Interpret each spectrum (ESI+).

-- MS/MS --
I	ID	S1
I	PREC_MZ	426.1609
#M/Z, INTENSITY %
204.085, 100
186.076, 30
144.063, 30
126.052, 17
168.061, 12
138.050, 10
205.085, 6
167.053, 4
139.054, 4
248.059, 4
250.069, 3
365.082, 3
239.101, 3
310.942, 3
C16H28NO12+; most likely C16H27NO12 as [M+H]+. No structure assigned. Likely class: Organooxygen compounds. (p = 0.82). Retention time: 0.5 min.
Possible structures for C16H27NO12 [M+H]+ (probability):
COC1OC(CO)C(O)C(OC2OC(C(=O)O)C(OC)C(O)C2O)C1NC(C)=O (14%)
CC(=O)NC1C(OC2C(O)C(CO)OC(O)C2OC(C)=O)OC(CO)C(O)C1O (13%)
CC(=O)NC1C(OC2C(CO)OC(O)C(OC(C)=O)C2O)OC(CO)C(O)C1O (8%)
CC(=O)NC1C(O)OC(CO)C(O)C1OC1OC(C(O)CO)C(O)C1OC(C)=O (6%)
COC(=O)C1OC(OC)C(O)C(O)C1OC1OC(CO)C(O)C(O)C1NC(C)=O (4%)
none of these (55%)
Peak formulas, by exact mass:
144.063 = C6H10NO3+
186.076 = C8H12NO4+
204.085 = C8H14NO5+
205.085 = C12H13O3+

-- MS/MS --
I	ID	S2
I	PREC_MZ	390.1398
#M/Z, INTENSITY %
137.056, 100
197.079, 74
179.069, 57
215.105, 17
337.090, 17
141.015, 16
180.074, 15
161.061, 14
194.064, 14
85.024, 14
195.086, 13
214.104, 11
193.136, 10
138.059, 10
C16H24NO10+; most likely C16H20O10 as [M+NH4]+. No structure assigned. (p = 0.83). Retention time: 2.2 min.
Peak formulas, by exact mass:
179.069 = C10H11O3+
194.064 = C6H12NO6+
195.086 = C7H15O6+
197.079 = C10H13O4+
215.105 = C14H15O2+
337.090 = C16H17O8+

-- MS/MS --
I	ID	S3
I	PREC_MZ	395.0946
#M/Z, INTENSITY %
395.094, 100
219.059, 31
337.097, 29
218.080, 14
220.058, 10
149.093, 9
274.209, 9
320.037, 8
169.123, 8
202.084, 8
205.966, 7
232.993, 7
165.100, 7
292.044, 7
The ion is C16H20NaO10+. This scan alone may not settle the call. Retention time: 2.2 min.

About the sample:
Source: Homo sapiens
Acquired on: maXis
Clinical group: healthy
Material: urine
Project: DrugMetabolism
